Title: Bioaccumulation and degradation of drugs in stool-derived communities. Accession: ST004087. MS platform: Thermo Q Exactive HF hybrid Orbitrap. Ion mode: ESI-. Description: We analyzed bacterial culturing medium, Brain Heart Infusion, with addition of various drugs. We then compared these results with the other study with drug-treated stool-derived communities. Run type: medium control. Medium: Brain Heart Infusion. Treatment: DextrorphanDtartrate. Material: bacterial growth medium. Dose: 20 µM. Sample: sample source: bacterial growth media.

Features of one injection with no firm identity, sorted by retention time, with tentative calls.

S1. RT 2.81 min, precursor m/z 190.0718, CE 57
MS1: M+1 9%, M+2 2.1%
strong (>30%): 102.0552 [C4H8NO2-] 146.0452 [C5H8NO4-] 190.0716 [C7H12NO5- (precursor)]
medium (5-30%): 74.0238 [C2H4NO2-] 100.0397 [C4H6NO2-] 118.0504 [C4H8NO3-] 128.0348 [C5H6NO3-] 128.0710 [C6H10NO2-]
weak (<5%): 88.0392 145.0614
Assignment: [M-H]- of C7H13NO5; best candidate, uncertain: N-lactoylthreonine, CC(O)C(=O)NC(C(=O)O)C(C)O.
Possible structures for C7H13NO5 [M-H]- (probability): N-lactoylthreonine, CC(O)C(=O)NC(C(=O)O)C(C)O 0.65 | other 0.35

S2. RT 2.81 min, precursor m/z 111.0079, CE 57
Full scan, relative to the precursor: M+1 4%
strong (>30%): 111.0079 [C5H3O3- (precursor)]
medium (5-30%): 67.0179 [C4H3O-]
weak (<5%): 65.0554 76.6903 82.8138 94.7107
Assignment: Ion C5H3O3-, likely [M-H]- of C5H4O3; structure open. This scan alone may not settle the call.
Possible structures for C5H4O3 [M-H]- (probability): 3-Furoic acid, O=C(O)c1ccoc1 0.32 | 2-Furoic acid, O=C(O)c1ccco1 0.06 | 4-hydroxy-5-methylidenefuran-2-one, C=C1OC(=O)C=C1O 0.04 | other 0.58

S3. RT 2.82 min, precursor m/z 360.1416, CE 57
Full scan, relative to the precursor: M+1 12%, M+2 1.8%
strong (>30%): 128.0347 [C5H6NO3-] 325.1039 [C14H17N2O7-] 342.1307 [C14H20N3O7-] 360.1415 [C14H22N3O8- (precursor)]
medium (5-30%): 102.0554 [C4H8NO2-] 116.0708 [C5H10NO2-] 146.0450 [C5H8NO4-] 151.0869 [C8H11N2O-] 152.0710 [C8H10NO2-] 213.0873 [C9H13N2O4-]
Assignment: Tentatively Asp-Val-Glu, CC(C)C(NC(=O)C(N)CC(=O)O)C(=O)NC(CCC(=O)O)C(=O)O or a related isomer (C14H23N3O8, [M-H]-). Class: Polypeptides.
Possible structures for C14H23N3O8 [M-H]- (probability): Asp-Val-Glu, CC(C)C(NC(=O)C(N)CC(=O)O)C(=O)NC(CCC(=O)O)C(=O)O 0.70 | other 0.30

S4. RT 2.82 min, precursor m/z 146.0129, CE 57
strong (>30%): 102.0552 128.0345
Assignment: No confident match or formula. The spectrum may be mixed.

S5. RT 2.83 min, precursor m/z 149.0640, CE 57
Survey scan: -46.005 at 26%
strong (>30%): 105.0741 [C5H13S-]
medium (5-30%): 52.0367 72.9920 87.0077 130.0473 131.0538 [C6H11OS-] 149.0637 [C6H13O2S- (precursor)]
Assignment: Tentative composition C6H13O2S-. This scan alone may not settle the call.

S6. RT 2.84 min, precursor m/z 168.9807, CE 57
strong (>30%): 71.0129 [C3H3O2-] 80.9643 [HO3S-] 150.9700 [C3H3O5S-] 168.9807 [C3H5O6S- (precursor)]
weak (<5%): 78.9582 79.9565 87.0076
Assignment: [M-H]- of C3H6O6S, probably 3-sulfolactic acid, O=C(O)C(O)CS(=O)(=O)O.
Possible structures for C3H6O6S [M-H]- (probability): 3-sulfolactic acid, O=C(O)C(O)CS(=O)(=O)O 0.77 | other 0.23

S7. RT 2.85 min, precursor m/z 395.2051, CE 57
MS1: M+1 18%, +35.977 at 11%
strong (>30%): 395.2048 [C17H27N6O5- (precursor)]
medium (5-30%): 81.0447 [C4H5N2-] 93.0450 [C5H5N2-] 108.0563 [C5H6N3-] 127.0510 [C5H7N2O2-] 129.1028 [C6H13N2O-] 145.0612 [C5H9N2O3-] 196.1455 205.1445 331.0153
Assignment: Tentatively CCC(C)C(NC(=O)C(N)Cc1cnc[nH]1)C(=O)NC(CCC(N)=O)C(=O)O or a related isomer (C17H28N6O5, [M-H]-). Class: Polypeptides.
Possible structures for C17H28N6O5 [M-H]- (probability): CC(C)CC(NC(=O)C(N)Cc1cnc[nH]1)C(=O)NC(CCC(N)=O)C(=O)O 0.07 | CCC(C)C(NC(=O)C(N)Cc1cnc[nH]1)C(=O)NC(CCC(N)=O)C(=O)O 0.06 | other 0.87

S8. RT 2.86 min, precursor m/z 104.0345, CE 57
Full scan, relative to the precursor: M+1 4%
strong (>30%): 72.0082 [C2H2NO2-] 74.0238 [C2H4NO2- glycinate] 104.0345 [C3H6NO3- (precursor)]
medium (5-30%): 57.2909 57.2948 90.4010
Assignment: [M-H]- of C3H7NO3, probably SERINE, NC(CO)C(=O)O. This scan alone may not settle the call.
Possible structures for C3H7NO3 [M-H]- (probability): SERINE, NC(CO)C(=O)O 0.86 | other 0.14

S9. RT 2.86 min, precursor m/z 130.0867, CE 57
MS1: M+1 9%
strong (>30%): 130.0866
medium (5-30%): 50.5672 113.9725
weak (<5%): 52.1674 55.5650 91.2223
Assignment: Tentative composition C6H12NO2-. This scan alone may not settle the call.

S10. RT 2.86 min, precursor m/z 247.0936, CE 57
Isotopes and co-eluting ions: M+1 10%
strong (>30%): 102.0552 [C4H8NO2-] 128.0345 [C5H6NO3-] 247.0936 [C9H15N2O6- (precursor)]
medium (5-30%): 73.0399 [C2H5N2O-] 74.0238 [C2H4NO2-] 115.0867 [C5H11N2O-] 118.0501 [C4H8NO3-] 159.0770 [C6H11N2O3-] 185.0562 [C7H9N2O4-] 229.0826 [C9H13N2O5-]
Assignment: Tentatively Thr-Glu, CC(O)C(N)C(=O)NC(CCC(=O)O)C(=O)O or a related isomer (C9H16N2O6, [M-H]-).
Possible structures for C9H16N2O6 [M-H]- (probability): Thr-Glu, CC(O)C(N)C(=O)NC(CCC(=O)O)C(=O)O 0.66 | other 0.34

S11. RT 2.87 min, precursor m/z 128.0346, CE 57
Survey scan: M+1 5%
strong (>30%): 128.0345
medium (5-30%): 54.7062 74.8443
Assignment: Composition C5H6NO3-; not identified further. This ion alone may not settle the call.

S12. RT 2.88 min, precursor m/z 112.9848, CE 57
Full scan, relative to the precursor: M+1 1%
strong (>30%): 68.9949 [CF3-]
weak (<5%): 112.9848 [C2F3O2- (precursor)]
Assignment: Ion C2F3O2-, likely [M-H]- of C2HF3O2; structure open. This scan alone may not settle the call.
Possible structures for C2HF3O2 [M-H]- (probability): Trifluoroacetic acid, O=C(O)C(F)(F)F 0.43 | 2,2-difluoro-2-hydroxyacetyl fluoride, O=C(F)C(O)(F)F 0.04 | other 0.53

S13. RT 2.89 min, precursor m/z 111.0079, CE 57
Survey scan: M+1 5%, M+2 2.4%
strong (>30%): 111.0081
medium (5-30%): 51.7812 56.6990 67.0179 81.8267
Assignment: Composition C5H3O3-; not identified further. This scan alone may not settle the call.

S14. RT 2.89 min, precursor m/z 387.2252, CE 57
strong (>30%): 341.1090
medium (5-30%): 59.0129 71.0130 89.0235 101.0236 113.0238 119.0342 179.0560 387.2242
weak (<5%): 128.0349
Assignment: Likely magnesium adduct ion: MgC15H38NO6Cl-. The spectrum may be mixed.

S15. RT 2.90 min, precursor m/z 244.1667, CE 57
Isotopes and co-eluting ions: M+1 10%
strong (>30%): 244.1668 [C11H22N3O3- (precursor)]
medium (5-30%): 116.0709 [C5H10NO2-] 200.1773 [C10H22N3O-]
weak (<5%): 104.9407 110.9720 139.9179
Assignment: Ion C11H22N3O3-, likely [M-H]- of C11H23N3O3; structure open.
Possible structures for C11H23N3O3 [M-H]- (probability): Lysylvaline, CC(C)C(NC(=O)C(N)CCCCN)C(=O)O 0.22 | CCNCCCNC(=O)NC(C(=O)O)C(C)C 0.03 | other 0.75
